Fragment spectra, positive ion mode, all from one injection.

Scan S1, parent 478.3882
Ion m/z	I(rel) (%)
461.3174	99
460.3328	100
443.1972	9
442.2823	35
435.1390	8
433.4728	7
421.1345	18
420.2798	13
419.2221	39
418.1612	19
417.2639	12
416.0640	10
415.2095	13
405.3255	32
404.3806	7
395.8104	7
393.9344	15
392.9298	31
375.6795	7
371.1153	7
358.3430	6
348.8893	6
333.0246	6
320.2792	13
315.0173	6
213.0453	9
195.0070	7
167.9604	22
Best ion formula, uncertain: C29H52NO4+. Much of the strong signal is not assigned to this ion. It comes off at 11.8 min.

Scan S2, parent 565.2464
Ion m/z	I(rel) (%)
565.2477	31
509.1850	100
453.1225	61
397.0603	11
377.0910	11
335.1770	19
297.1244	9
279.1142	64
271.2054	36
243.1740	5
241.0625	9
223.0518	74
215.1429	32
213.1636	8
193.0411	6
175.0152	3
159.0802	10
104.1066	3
Best ion formula, uncertain: C29H43O7P2+. It comes off at 12.2 min.
Peaks:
- m/z 565.2477 C29H43O7P2+ (precursor)
- m/z 509.1850 C25H35O7P2+ (loss of C4H8)
- m/z 453.1225 C21H27O7P2+ (loss of C8H16)
- m/z 397.0603 C17H19O7P2+ (loss of C12H24)
- m/z 377.0910 C15H23O7P2+ (loss of C14H20)
- m/z 335.1770 C19H28O3P+
- m/z 297.1244 C15H22O4P+
- m/z 279.1142 C15H20O3P+
- m/z 271.2054 C19H27O+
- m/z 243.1740 C17H23O+
- m/z 241.0625 C11H14O4P+
- m/z 223.0518 C11H12O3P+
- m/z 215.1429 C15H19O+
- m/z 213.1636 C16H21+
- m/z 159.0802 C11H11O+

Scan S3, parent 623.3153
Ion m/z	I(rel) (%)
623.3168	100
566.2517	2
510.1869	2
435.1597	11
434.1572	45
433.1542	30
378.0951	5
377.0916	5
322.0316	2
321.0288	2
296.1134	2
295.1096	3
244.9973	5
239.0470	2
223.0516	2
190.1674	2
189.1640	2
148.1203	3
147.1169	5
Best ion formula, uncertain: C33H51O7P2+. The selected precursor is its M+2 isotope peak. It comes off at 12.0 min.

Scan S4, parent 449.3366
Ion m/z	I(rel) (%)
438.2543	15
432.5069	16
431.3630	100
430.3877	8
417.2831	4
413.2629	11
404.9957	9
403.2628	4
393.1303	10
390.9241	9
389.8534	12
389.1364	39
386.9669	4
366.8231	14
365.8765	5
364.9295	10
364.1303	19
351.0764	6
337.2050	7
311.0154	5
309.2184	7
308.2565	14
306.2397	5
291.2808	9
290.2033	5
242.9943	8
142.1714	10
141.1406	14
Best ion formula, uncertain: C26H45N2O4+. A better scan would help confirm this. Much of the strong signal is not assigned to this ion. It comes off at 11.4 min.

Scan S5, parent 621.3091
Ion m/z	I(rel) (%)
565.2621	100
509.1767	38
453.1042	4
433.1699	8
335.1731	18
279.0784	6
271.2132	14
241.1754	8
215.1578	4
Composition C33H51O7P2+; not identified further. A better scan would help confirm this. It comes off at 12.3 min.

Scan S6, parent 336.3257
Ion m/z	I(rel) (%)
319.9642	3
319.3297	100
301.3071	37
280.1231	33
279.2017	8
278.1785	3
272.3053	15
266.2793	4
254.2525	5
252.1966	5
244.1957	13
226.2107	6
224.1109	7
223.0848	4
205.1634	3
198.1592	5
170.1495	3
Best ion formula, uncertain: C22H42NO+. A better scan would help confirm this. Much of the strong signal is not assigned to this ion. It comes off at 12.0 min.

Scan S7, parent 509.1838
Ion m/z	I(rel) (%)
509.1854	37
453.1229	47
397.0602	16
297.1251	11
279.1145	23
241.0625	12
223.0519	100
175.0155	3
Likely metal adduct ion. It comes off at 12.1 min.

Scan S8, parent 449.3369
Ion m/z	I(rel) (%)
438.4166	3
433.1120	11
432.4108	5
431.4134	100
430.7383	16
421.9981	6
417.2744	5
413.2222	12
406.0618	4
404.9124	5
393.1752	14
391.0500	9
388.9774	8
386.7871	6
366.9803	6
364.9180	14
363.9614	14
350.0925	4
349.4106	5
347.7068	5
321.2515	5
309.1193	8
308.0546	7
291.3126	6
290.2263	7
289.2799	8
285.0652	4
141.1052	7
Best ion formula, uncertain: C26H45N2O4+. A better scan would help confirm this. Much of the strong signal is not assigned to this ion. It comes off at 12.6 min.

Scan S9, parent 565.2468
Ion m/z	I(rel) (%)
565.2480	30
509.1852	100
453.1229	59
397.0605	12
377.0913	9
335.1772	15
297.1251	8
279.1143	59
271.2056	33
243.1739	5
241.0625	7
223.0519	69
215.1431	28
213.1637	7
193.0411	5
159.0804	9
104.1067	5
Best ion formula, uncertain: C29H43O7P2+. It comes off at 12.0 min.
Peaks:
- m/z 565.2480 C29H43O7P2+ (precursor)
- m/z 509.1852 C25H35O7P2+ (loss of C4H8)
- m/z 453.1229 C21H27O7P2+ (loss of C8H16)
- m/z 397.0605 C17H19O7P2+ (loss of C12H24)
- m/z 377.0913 C15H23O7P2+ (loss of C14H20)
- m/z 335.1772 C19H28O3P+
- m/z 297.1251 C15H22O4P+
- m/z 279.1143 C15H20O3P+
- m/z 271.2056 C19H27O+
- m/z 243.1739 C17H23O+
- m/z 241.0625 C11H14O4P+
- m/z 223.0519 C11H12O3P+
- m/z 215.1431 C15H19O+
- m/z 213.1637 C16H21+
- m/z 159.0804 C11H11O+

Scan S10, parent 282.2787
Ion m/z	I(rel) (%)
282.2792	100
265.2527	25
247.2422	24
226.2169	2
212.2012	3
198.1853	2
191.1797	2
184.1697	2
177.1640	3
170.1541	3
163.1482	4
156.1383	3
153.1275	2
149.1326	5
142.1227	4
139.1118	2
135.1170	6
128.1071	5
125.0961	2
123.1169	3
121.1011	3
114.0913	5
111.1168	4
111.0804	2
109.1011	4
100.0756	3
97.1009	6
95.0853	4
A weak lead: FA 18:1 amide, C18H35NO, [M+H]+. It comes off at 11.9 min.
Peaks:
- m/z 282.2792 C18H36NO+ (precursor)
- m/z 265.2527 C18H33O+ (loss of NH3)
- m/z 247.2422 C18H31+ (loss of H2O + NH3)
- m/z 226.2169 C14H28NO+ (loss of C4H8)
- m/z 212.2012 C13H26NO+ (loss of C5H10)
- m/z 198.1853 C12H24NO+ (loss of C6H12)
- m/z 184.1697 C11H22NO+ (loss of C7H14)
- m/z 170.1541 C10H20NO+ (loss of C8H16)
- m/z 156.1383 C9H18NO+ (loss of C9H18)
- m/z 153.1275 C10H17O+ (loss of C8H19N)
- m/z 149.1326 C11H17+ (loss of C7H19NO)
- m/z 142.1227 C8H16NO+ (loss of C10H20)
- m/z 139.1118 C9H15O+ (loss of C9H21N)
- m/z 135.1170 C10H15+ (loss of C8H21NO)
- m/z 128.1071 C7H14NO+ (loss of C11H22)
- m/z 125.0961 C8H13O+ (loss of C10H23N)
- m/z 123.1169 C9H15+ (loss of C9H21NO)
- m/z 121.1011 C9H13+ (loss of C9H23NO)
- m/z 114.0913 C6H12NO+ (loss of C12H24)
- m/z 111.1168 C8H15+ (loss of C10H21NO)
- m/z 111.0804 C7H11O+ (loss of C11H25N)
- m/z 109.1011 C8H13+ (loss of C10H23NO)
- m/z 100.0756 C5H10NO+ (loss of C13H26)
- m/z 97.1009 C7H13+ (loss of C11H23NO)
- m/z 95.0853 C7H11+ (loss of C11H25NO)

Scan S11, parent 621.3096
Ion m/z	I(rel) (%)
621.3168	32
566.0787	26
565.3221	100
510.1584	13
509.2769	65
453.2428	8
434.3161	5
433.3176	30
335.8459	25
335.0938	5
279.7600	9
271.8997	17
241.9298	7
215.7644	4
Composition C33H51O7P2+; not identified further. A better scan would help confirm this. It comes off at 11.9 min.

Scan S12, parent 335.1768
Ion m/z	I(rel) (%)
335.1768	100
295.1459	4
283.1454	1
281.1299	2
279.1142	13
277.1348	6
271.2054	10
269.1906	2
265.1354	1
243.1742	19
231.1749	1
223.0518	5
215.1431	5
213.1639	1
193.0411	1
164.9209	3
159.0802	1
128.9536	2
Precursor loses C4H8 to 279.1142. Formula candidates: C20H28ClO2+, score 0.13. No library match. It comes off at 12.6 min.

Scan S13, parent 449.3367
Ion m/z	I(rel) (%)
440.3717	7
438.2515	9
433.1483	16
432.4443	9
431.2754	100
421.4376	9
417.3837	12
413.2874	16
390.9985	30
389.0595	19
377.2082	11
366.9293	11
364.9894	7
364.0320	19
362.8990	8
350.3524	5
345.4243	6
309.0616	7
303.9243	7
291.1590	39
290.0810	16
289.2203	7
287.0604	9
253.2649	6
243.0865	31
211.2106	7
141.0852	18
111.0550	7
Best ion formula, uncertain: C26H45N2O4+. A better scan would help confirm this. Much of the strong signal is not assigned to this ion. It comes off at 11.8 min.

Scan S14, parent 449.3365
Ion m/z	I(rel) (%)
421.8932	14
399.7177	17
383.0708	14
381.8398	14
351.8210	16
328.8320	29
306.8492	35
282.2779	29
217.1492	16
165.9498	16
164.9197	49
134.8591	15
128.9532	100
Best ion formula, uncertain: C26H45N2O4+. A better scan would help confirm this. It comes off at 12.4 min.

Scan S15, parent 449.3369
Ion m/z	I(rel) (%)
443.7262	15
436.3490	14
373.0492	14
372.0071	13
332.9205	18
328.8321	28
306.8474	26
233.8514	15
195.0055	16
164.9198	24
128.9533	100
Best ion formula, uncertain: C26H45N2O4+. A better scan would help confirm this. It comes off at 12.6 min.

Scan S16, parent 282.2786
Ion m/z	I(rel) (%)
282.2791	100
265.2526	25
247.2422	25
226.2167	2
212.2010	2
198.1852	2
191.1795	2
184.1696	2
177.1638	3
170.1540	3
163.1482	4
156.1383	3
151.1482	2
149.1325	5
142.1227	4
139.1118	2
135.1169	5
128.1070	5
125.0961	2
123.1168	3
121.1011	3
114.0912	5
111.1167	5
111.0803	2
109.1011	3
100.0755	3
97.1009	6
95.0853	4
A weak lead: FA 18:1 amide, C18H35NO, [M+H]+. It comes off at 11.5 min.
Peaks:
- m/z 282.2791 C18H36NO+ (precursor)
- m/z 265.2526 C18H33O+ (loss of NH3)
- m/z 247.2422 C18H31+ (loss of H2O + NH3)
- m/z 226.2167 C14H28NO+ (loss of C4H8)
- m/z 212.2010 C13H26NO+ (loss of C5H10)
- m/z 198.1852 C12H24NO+ (loss of C6H12)
- m/z 184.1696 C11H22NO+ (loss of C7H14)
- m/z 170.1540 C10H20NO+ (loss of C8H16)
- m/z 156.1383 C9H18NO+ (loss of C9H18)
- m/z 151.1482 C11H19+ (loss of C7H17NO)
- m/z 149.1325 C11H17+ (loss of C7H19NO)
- m/z 142.1227 C8H16NO+ (loss of C10H20)
- m/z 139.1118 C9H15O+ (loss of C9H21N)
- m/z 135.1169 C10H15+ (loss of C8H21NO)
- m/z 128.1070 C7H14NO+ (loss of C11H22)
- m/z 125.0961 C8H13O+ (loss of C10H23N)
- m/z 123.1168 C9H15+ (loss of C9H21NO)
- m/z 121.1011 C9H13+ (loss of C9H23NO)
- m/z 114.0912 C6H12NO+ (loss of C12H24)
- m/z 111.1167 C8H15+ (loss of C10H21NO)
- m/z 111.0803 C7H11O+ (loss of C11H25N)
- m/z 109.1011 C8H13+ (loss of C10H23NO)
- m/z 100.0755 C5H10NO+ (loss of C13H26)
- m/z 97.1009 C7H13+ (loss of C11H23NO)
- m/z 95.0853 C7H11+ (loss of C11H25NO)

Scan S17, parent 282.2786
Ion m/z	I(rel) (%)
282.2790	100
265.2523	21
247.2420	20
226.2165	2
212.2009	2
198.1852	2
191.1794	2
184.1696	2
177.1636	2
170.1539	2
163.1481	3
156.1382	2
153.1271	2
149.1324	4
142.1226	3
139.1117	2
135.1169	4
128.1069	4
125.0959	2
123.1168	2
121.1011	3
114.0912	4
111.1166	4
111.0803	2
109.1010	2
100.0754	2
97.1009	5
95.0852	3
A weak lead: FA 18:1 amide, C18H35NO, [M+H]+. It comes off at 11.3 min.
Peaks:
- m/z 282.2790 C18H36NO+ (precursor)
- m/z 265.2523 C18H33O+ (loss of NH3)
- m/z 247.2420 C18H31+ (loss of H2O + NH3)
- m/z 226.2165 C14H28NO+ (loss of C4H8)
- m/z 212.2009 C13H26NO+ (loss of C5H10)
- m/z 198.1852 C12H24NO+ (loss of C6H12)
- m/z 184.1696 C11H22NO+ (loss of C7H14)
- m/z 170.1539 C10H20NO+ (loss of C8H16)
- m/z 156.1382 C9H18NO+ (loss of C9H18)
- m/z 153.1271 C10H17O+ (loss of C8H19N)
- m/z 149.1324 C11H17+ (loss of C7H19NO)
- m/z 142.1226 C8H16NO+ (loss of C10H20)
- m/z 139.1117 C9H15O+ (loss of C9H21N)
- m/z 135.1169 C10H15+ (loss of C8H21NO)
- m/z 128.1069 C7H14NO+ (loss of C11H22)
- m/z 125.0959 C8H13O+ (loss of C10H23N)
- m/z 123.1168 C9H15+ (loss of C9H21NO)
- m/z 121.1011 C9H13+ (loss of C9H23NO)
- m/z 114.0912 C6H12NO+ (loss of C12H24)
- m/z 111.1166 C8H15+ (loss of C10H21NO)
- m/z 111.0803 C7H11O+ (loss of C11H25N)
- m/z 109.1010 C8H13+ (loss of C10H23NO)
- m/z 100.0754 C5H10NO+ (loss of C13H26)
- m/z 97.1009 C7H13+ (loss of C11H23NO)
- m/z 95.0852 C7H11+ (loss of C11H25NO)

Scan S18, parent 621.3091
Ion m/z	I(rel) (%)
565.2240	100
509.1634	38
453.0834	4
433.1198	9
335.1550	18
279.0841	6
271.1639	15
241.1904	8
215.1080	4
Composition C33H51O7P2+; not identified further. A better scan would help confirm this. Much of the strong signal is not assigned to this ion. It comes off at 12.5 min.

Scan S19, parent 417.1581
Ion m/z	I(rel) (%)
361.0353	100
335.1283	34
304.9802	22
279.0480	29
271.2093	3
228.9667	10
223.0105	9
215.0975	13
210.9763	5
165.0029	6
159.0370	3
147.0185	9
Best ion formula, uncertain: C19H31O6P2+. A better scan would help confirm this. Much of the strong signal is not assigned to this ion. It comes off at 12.5 min.

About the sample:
Source: Homo sapiens
Sample: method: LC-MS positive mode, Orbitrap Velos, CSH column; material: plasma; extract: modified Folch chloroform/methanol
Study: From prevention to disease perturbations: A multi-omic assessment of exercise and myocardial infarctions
